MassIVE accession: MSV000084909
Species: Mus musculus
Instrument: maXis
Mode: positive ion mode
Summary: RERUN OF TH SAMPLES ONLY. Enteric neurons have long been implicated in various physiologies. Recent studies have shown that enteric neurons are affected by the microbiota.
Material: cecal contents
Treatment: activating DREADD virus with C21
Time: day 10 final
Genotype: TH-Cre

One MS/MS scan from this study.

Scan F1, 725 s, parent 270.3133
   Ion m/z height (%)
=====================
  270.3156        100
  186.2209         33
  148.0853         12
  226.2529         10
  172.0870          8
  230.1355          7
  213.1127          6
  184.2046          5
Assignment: Best ion formula, uncertain: C18H40N+.
Peak formulas, by exact mass: 184.2046 = C12H26N+ (C6H14 lost); 186.2209 = C12H28N+ (C6H12 lost); 226.2529 = C15H32N+ (C3H8 lost); 270.3156 = precursor
